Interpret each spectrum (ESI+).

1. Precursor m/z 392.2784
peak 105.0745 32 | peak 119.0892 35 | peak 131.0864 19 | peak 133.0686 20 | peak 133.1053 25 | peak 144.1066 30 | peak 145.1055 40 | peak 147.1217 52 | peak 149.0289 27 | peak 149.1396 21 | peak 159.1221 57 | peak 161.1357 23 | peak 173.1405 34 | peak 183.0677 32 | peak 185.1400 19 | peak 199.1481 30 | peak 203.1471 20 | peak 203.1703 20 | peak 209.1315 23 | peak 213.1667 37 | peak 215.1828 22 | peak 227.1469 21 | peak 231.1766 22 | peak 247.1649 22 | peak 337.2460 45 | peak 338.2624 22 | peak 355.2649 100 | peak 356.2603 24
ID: Ion formula probably C23H38NO4+. Some main peaks are unassigned, so the spectrum may be mixed. It comes off at 317 s.

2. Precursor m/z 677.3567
peak 109.1076 3 | peak 135.1183 7 | peak 141.0225 19 <C3H9O4S+> | peak 161.1354 5 <C9H21S+> | peak 163.1550 3 | peak 203.1841 7 <C12H27S+> | peak 215.1822 9 <C13H27S+> | peak 217.1993 4 | peak 229.1864 3 | peak 243.2156 4 <C15H31S+> | peak 249.2198 4 <C17H29O+> | peak 257.2296 6 <C16H33S+> | peak 283.2431 4 | peak 303.2663 4 <C21H35O+> | peak 365.3128 3 | peak 367.3361 9 | peak 368.3396 6 | peak 383.3285 5 <C27H43O+> | peak 384.3282 3 | peak 385.3448 100 <C27H45O+> | peak 386.3496 30 | peak 543.3646 8 | peak 561.3762 13 <C30H57O7S+> | peak 562.3835 3
ID: Ion formula probably C33H57O12S+. Class: Steroids and steroid derivatives. It comes off at 320 s.

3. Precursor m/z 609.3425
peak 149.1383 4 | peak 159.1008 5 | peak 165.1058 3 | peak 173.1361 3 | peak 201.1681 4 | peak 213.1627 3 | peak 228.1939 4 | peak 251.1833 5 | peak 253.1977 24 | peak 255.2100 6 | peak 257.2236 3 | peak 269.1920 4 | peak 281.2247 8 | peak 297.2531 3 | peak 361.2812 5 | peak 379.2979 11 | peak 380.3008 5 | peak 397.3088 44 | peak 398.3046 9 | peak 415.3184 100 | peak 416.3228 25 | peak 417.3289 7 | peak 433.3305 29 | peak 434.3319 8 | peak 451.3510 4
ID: C32H50NO10+; most likely C32H51NO11 as [M+H-H2O]+. No structure assigned. What was isolated is the M+1 isotope of that ion. It comes off at 254 s.

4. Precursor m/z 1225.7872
peak 127.1173 6 | peak 365.3173 26 <C27H41+> | peak 366.3208 8 | peak 381.3159 4 | peak 383.3292 92 <C27H43O+> | peak 384.3330 27 | peak 385.3239 4 | peak 399.3247 3 | peak 401.3394 100 <C27H45O2+> | peak 402.3431 31 | peak 403.3479 5 | peak 419.3515 34 <C27H47O3+> | peak 420.3533 11 | peak 437.3607 19 <C27H49O4+> | peak 438.3622 5 | peak 541.3484 8 | peak 559.3608 17 | peak 560.3671 6 | peak 577.3729 14 | peak 578.3769 5 | peak 595.3804 11 | peak 596.3864 3 | peak 613.3942 12 | peak 614.3958 5 | peak 635.3754 6
ID: C66H113O20+; most likely C33H56O10 as [2M+H]+. No structure assigned. This ion alone may not settle the call. It comes off at 310 s.

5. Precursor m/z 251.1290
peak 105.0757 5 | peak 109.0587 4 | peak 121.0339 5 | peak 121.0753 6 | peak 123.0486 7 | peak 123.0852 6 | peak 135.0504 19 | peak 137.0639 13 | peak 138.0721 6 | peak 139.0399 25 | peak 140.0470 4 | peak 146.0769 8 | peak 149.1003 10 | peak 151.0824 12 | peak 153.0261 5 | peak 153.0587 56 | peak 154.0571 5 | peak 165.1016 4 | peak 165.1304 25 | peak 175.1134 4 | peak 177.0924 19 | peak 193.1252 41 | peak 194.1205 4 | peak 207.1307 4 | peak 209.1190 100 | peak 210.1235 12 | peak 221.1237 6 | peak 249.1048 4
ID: Precursor loses C2H2O to 209.1190, C3H2O3 to 165.1304. Candidate ion formulas, none certain: C11H23O4S+, score 0.10. It comes off at 305 s.

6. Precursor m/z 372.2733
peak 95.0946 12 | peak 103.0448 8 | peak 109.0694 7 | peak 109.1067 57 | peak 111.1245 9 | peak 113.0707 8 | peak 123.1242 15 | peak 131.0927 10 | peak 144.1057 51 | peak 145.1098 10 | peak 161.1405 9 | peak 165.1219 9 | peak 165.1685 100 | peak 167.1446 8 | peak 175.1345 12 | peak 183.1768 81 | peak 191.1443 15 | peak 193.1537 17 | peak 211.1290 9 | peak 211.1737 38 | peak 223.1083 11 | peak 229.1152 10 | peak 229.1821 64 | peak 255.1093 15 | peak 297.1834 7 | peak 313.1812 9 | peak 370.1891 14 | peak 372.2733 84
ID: Low-mass fragments fit 165.1219 C6H17N2O3+, 161.1405 C6H17N4O+, 113.0707 C5H9N2O+. It comes off at 260 s.

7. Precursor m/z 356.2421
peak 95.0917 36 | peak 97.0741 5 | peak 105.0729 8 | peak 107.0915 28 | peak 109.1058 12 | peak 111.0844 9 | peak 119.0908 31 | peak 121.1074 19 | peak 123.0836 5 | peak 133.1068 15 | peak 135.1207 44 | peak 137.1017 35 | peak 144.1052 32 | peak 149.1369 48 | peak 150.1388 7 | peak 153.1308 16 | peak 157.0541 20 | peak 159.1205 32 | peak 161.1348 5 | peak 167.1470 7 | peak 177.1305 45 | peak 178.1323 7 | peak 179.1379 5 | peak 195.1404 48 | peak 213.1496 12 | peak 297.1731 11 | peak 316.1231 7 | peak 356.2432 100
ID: Ion formula probably C19H34NO5+. This ion alone may not settle the call. Some main peaks are unassigned, so the spectrum may be mixed. It comes off at 243 s.

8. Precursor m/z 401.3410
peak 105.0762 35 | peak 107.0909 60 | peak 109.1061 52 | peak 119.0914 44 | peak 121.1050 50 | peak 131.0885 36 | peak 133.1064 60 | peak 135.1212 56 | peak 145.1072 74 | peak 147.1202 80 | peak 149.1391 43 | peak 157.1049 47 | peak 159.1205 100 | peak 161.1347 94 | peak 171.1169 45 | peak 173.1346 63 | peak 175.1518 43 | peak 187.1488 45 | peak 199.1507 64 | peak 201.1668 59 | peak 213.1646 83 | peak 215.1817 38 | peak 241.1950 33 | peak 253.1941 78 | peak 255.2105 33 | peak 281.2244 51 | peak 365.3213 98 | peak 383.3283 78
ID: Ion formula probably C27H45O2+. Some main peaks are unassigned, so the spectrum may be mixed. It comes off at 319 s.

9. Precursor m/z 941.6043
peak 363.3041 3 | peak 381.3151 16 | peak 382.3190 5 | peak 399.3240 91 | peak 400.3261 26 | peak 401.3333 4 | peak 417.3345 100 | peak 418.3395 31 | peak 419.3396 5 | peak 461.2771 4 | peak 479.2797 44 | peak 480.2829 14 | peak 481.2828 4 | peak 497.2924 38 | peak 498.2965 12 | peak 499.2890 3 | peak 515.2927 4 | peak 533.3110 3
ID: Ion formula probably C51H86N2NaO12+. This ion alone may not settle the call. It comes off at 287 s.

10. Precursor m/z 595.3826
peak 145.1057 11 | peak 159.1172 11 <C12H15+> | peak 185.1388 10 | peak 199.1480 14 <C15H19+> | peak 201.1666 14 | peak 213.1665 23 | peak 215.1822 13 | peak 227.1839 19 | peak 241.1924 16 <C18H25+> | peak 253.1983 29 | peak 255.2108 23 <C19H27+> | peak 271.2069 13 <C19H27O+> | peak 281.2276 17 <C21H29+> | peak 283.2375 10 | peak 295.2437 14 <C22H31+> | peak 349.2816 17 | peak 365.3173 86 <C27H41+> | peak 366.3203 26 | peak 367.2979 100 <C26H39O+> | peak 368.3021 24 | peak 380.2959 11 | peak 381.3129 14 <C27H41O+> | peak 383.3276 59 <C27H43O+> | peak 384.3306 18 | peak 385.3049 25 | peak 399.3108 19 <C23H43O5+> | peak 401.3423 15 <C27H45O2+> | peak 541.3507 18 <C33H49O6+>
ID: Ion formula probably C33H55O9+. It comes off at 310 s.
Possible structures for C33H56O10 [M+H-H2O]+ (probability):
cholestane-3,7,12,25-tetrol-3-glucuronide, CC(CCCC(C)(C)O)C1CCC2C3C(O)CC4CC(OC5OC(C(=O)O)C(O)C(O)C5O)CCC4(C)C3CC(O)C12C, p=0.21
none of these, p=0.79

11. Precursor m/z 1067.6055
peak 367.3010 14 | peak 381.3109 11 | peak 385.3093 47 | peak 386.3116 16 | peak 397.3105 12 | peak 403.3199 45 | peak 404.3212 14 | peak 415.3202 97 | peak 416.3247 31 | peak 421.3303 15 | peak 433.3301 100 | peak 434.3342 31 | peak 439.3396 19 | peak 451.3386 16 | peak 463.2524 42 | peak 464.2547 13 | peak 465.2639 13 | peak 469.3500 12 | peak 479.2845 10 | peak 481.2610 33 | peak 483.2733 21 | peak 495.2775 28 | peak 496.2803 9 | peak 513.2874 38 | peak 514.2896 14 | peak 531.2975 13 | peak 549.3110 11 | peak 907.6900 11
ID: Ion formula probably C54H97O16S2+. What was isolated is the M+2 isotope of that ion. It comes off at 270 s.

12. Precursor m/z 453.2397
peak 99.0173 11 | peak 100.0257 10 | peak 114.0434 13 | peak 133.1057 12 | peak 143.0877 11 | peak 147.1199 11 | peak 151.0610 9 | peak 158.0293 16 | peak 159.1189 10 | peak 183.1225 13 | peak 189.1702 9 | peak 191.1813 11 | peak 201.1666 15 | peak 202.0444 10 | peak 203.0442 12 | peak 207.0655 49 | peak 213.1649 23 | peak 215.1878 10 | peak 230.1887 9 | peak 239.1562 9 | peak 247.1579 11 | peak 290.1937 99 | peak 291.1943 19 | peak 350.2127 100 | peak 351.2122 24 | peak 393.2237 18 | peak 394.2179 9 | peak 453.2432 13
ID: Low-mass fragments fit 99.0173 C3H3N2O2+. It comes off at 313 s.

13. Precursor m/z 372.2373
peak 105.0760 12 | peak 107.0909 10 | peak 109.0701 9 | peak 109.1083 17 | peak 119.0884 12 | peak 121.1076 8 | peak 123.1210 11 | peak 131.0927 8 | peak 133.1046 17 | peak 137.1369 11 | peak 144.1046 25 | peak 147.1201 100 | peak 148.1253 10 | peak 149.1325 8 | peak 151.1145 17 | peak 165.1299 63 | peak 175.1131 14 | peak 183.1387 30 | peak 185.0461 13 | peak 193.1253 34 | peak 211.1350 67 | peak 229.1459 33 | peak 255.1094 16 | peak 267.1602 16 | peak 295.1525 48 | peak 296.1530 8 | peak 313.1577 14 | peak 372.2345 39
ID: Ion formula probably C19H34NO6+. Some main peaks are unassigned, so the spectrum may be mixed. It comes off at 243 s.

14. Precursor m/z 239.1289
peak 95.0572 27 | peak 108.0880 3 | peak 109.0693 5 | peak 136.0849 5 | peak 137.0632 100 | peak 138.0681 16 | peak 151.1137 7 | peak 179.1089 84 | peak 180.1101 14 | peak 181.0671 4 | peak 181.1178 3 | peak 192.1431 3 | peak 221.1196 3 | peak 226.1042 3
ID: Ion formula probably C13H19O4+. A better scan would help confirm this. Some main peaks are unassigned, so the spectrum may be mixed. It comes off at 273 s.

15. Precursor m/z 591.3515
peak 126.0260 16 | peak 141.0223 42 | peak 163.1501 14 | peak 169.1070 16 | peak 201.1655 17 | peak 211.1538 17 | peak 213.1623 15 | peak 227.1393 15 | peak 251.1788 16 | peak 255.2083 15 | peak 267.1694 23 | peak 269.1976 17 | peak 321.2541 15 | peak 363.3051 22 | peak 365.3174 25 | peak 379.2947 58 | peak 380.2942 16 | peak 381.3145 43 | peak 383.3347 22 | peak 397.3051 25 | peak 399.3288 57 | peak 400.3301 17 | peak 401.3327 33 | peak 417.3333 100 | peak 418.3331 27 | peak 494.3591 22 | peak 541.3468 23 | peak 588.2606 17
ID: Ion formula probably C33H51O9+. A better scan would help confirm this. It comes off at 314 s.

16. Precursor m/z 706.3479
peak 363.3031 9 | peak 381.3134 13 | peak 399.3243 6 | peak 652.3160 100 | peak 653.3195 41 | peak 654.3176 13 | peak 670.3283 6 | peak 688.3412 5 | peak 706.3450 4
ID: Precursor loses 3 H2O to 652.3160. Candidate ion formulas, none certain: C33H56NO13S+, score 0.17; C42H48N3O7+, score 0.16. It comes off at 267 s.

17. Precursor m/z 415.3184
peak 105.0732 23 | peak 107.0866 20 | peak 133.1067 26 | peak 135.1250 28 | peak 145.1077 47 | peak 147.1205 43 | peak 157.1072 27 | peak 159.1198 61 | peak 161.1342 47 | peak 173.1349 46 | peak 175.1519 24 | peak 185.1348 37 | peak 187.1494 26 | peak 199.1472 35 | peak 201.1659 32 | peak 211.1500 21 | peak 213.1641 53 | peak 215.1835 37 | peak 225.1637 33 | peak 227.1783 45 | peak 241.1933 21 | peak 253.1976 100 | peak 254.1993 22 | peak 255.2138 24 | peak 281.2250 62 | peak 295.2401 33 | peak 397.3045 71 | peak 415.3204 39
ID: The ion is C27H43O3+. Some main peaks are unassigned, so the spectrum may be mixed. It comes off at 239 s.

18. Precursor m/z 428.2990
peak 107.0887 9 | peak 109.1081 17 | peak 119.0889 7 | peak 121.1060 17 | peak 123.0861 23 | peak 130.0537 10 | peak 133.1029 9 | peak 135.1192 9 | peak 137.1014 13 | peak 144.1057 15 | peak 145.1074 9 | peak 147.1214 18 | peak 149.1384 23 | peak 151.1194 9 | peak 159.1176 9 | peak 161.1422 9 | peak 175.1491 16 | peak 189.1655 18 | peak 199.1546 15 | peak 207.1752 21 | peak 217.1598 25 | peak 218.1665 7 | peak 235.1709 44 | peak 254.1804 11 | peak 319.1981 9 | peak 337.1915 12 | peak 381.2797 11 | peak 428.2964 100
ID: The ion is C23H42NO6+. A better scan would help confirm this. It comes off at 268 s.

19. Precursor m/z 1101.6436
peak 355.2593 16 | peak 356.2666 4 | peak 365.3188 62 | peak 366.3226 18 | peak 373.2715 23 | peak 383.3295 100 | peak 384.3339 25 | peak 401.3381 29 | peak 402.3367 4 | peak 415.3247 4 <C24H47O3S+> | peak 417.3355 4 | peak 419.3476 7 | peak 420.3578 5 | peak 433.3352 4 | peak 463.2847 20 | peak 464.2924 11 | peak 465.2921 5 | peak 481.2268 6 | peak 481.2977 40 | peak 482.3027 11 | peak 516.3090 6 | peak 517.3267 7 | peak 534.3125 5 | peak 541.3484 10 | peak 542.3675 4 | peak 559.3593 11 | peak 577.3703 6 | peak 595.3849 5
ID: C58H98N2NaO12S2+; most likely C29H49NO6S as [2M+Na]+. No structure assigned. This ion alone may not settle the call. It comes off at 300 s.

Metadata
Source given for the study: animalia
MS platform: maXis
Preparation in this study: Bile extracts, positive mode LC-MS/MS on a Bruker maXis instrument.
Method: positive mode LC-MS/MS, maXis
Material: bile
Study: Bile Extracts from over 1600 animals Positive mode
Keywords: Bile Acids, Animals, Bile Salts
Accession: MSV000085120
